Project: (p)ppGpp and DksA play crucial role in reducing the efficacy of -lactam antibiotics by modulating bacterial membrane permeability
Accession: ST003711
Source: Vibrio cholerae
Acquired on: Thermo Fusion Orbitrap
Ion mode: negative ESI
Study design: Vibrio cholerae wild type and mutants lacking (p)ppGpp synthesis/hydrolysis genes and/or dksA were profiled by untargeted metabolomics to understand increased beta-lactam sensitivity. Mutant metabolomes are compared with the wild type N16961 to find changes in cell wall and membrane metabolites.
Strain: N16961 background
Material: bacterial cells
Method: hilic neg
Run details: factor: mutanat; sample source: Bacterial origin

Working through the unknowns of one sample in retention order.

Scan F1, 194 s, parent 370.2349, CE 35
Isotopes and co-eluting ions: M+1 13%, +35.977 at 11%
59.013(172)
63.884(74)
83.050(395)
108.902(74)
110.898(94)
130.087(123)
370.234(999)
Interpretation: Ranked ion formulas (unconfirmed): C18H32N3O5-, score 0.72. If right, neutral C18H33N3O5, [M-H]-. If C18H32N3O5-: peaks explained: 130.087 C6H12NO2-, 83.050 C5H7O-, 59.013 C2H3O2-.

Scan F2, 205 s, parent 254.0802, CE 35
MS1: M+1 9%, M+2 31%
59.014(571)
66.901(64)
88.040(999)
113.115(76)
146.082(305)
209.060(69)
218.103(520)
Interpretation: Tentatively pantothenic acid, CC(C)(CO)C(O)C(=O)NCCC(=O)O (C9H17NO5, [M+Cl]-). Confidence 0.60.
Peak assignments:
218.103 C9H16NO5- loss of HCl
146.082 C6H12NO3- loss of C3H5ClO2
88.040 C3H6NO2- loss of C6H11ClO3
59.014 C2H3O2- loss of C7H14ClNO3
Chance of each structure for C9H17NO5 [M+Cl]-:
0.60 pantothenic acid, CC(C)(CO)C(O)C(=O)NCCC(=O)O
0.03 CC(=O)OCC(C)(C)C(O)C(=O)NCO (in silico)
0.37 not listed

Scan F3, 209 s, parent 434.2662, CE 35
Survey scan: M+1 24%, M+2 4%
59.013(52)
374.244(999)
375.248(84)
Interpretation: Ion C23H36N3O5-, likely [M+CH3COO]- of C21H33N3O3; structure open. Likely class: Benzene and substituted derivatives. Confidence 0.78.
Peak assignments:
374.244 C21H32N3O3- loss of C2H4O2
59.013 C2H3O2-
Chance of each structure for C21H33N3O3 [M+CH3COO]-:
0.31 CC(C)(C)C(=O)Nc1cc(NC(=O)C(C)(C)C)cc(NC(=O)C(C)(C)C)c1
0.04 N-[3,5-bis(3-methylbutanoylamino)phenyl]-3-methylbutanamide, CC(C)CC(=O)Nc1cc(NC(=O)CC(C)C)cc(NC(=O)CC(C)C)c1
0.65 not listed

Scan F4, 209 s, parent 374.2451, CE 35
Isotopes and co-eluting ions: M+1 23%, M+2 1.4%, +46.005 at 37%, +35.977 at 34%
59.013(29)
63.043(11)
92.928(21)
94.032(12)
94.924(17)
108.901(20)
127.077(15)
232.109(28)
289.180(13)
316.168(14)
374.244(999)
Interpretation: Ion C21H32N3O3-, likely [M-H]- of C21H33N3O3; structure open. Likely class: Benzene and substituted derivatives. Another ion of the same compound would help confirm this. Confidence 0.73.
Peak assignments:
374.244 precursor
289.180 C18H25O3- loss of C3H7N3
232.109 C12H14N3O2- loss of C9H18O
127.077 C7H11O2-
59.013 C2H3O2-

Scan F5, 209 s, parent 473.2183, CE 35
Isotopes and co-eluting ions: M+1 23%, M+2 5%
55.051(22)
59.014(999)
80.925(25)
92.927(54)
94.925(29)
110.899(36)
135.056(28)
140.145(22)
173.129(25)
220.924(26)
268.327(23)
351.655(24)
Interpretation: Ranked ion formulas (unconfirmed): C26H33O8-, score 0.63. If right, neutral C26H34O8, [M-H]-.

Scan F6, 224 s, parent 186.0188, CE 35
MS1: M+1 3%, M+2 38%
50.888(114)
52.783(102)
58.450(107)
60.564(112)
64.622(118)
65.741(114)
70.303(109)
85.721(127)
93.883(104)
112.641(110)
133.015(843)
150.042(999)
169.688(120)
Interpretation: Ion C5H5ClN5O-, likely [M-H]- of C5H6ClN5O; structure open. Confidence 0.88.
Peak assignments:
150.042 C5H4N5O- loss of HCl

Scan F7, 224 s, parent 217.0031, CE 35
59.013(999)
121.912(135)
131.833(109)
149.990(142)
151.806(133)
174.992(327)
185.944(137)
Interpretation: Precursor loses C2H2O to 174.992.

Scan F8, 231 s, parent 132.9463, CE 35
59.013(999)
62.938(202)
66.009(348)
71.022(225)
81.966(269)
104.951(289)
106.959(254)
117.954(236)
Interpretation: Not annotated. The spectrum may be mixed.

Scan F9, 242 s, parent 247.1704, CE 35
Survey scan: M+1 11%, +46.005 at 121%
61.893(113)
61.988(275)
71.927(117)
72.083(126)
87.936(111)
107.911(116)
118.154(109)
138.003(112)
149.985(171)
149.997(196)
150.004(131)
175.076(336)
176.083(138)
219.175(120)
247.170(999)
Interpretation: Best ion formula, uncertain: C16H23O2-. Another ion of the same compound would help confirm this.

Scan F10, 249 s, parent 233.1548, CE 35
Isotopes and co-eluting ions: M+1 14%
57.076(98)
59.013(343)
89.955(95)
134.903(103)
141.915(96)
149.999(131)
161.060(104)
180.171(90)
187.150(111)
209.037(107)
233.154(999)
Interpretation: The ion is C15H21O2-.

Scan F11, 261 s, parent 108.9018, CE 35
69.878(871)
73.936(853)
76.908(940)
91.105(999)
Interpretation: Likely inorganic or metal-containing ion. Confidence 0.65.

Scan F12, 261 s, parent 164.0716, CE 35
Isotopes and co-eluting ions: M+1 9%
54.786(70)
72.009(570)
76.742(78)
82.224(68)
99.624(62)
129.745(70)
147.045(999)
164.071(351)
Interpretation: Phenylalanine, NC(Cc1ccccc1)C(=O)O; C9H11NO2, [M-H]-. No standard was run. Likely class: Carboxylic acids and derivatives. Confidence 0.97.
Peak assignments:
164.071 precursor
147.045 C9H7O2- loss of NH3
72.009 C2H2NO2- loss of C7H8
Chance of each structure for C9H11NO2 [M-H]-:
0.97 Phenylalanine, NC(Cc1ccccc1)C(=O)O
0.03 not listed

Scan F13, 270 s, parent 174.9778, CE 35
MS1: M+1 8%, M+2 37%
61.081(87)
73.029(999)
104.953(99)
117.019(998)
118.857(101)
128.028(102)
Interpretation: Unassigned.

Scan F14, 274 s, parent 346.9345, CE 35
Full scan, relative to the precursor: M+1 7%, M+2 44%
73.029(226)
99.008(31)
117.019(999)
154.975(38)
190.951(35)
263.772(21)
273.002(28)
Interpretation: No annotation.

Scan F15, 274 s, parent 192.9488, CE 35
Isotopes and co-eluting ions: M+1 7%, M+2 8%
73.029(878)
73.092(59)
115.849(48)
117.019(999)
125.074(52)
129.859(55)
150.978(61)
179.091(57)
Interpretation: No confident match or formula.

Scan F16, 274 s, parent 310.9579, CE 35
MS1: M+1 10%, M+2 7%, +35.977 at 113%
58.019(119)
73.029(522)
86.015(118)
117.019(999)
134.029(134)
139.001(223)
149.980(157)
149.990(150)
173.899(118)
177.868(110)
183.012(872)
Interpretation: No confident match or formula.

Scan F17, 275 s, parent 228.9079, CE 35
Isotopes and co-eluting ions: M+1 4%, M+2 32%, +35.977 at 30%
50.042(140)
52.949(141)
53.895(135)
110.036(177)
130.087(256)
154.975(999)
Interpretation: Unassigned.

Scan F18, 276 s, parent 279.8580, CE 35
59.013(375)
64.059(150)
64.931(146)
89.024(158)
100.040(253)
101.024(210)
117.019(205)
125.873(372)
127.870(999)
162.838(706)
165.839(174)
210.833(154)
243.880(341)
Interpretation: Likely inorganic or metal-containing ion. Confidence 0.80.

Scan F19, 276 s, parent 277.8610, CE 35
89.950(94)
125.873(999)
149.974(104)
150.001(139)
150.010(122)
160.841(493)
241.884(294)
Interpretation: Likely inorganic or metal-containing ion. Confidence 0.80.

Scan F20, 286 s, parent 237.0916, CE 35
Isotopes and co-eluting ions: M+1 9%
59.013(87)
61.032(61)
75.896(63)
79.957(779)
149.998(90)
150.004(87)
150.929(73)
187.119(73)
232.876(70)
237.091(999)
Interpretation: Best ion formula, uncertain: C8H17N2O4S-. Confidence 0.58.
Peak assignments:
237.091 precursor
59.013 C2H3O2- loss of C6H14N2O2S
Chance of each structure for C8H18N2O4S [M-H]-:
0.45 4-(2-Hydroxyethyl)-1-piperazineethanesulfonic acid, O=S(=O)(O)CCN1CCN(CCO)CC1
0.55 not listed

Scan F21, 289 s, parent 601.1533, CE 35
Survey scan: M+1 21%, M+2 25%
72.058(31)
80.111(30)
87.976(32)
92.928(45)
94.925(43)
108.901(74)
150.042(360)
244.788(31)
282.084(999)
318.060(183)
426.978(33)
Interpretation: Best ion formula, uncertain: C20H26ClN10O10-. Another ion of the same compound would help confirm this. Confidence 0.85.
Peak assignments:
150.042 C5H4N5O-

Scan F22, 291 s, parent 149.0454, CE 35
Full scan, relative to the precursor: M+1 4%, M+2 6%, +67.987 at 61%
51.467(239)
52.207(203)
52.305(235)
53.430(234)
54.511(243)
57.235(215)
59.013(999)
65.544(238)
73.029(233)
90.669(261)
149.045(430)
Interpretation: Best ion formula, uncertain: C5H9O5-. Some main peaks are unassigned, so the spectrum may be mixed.
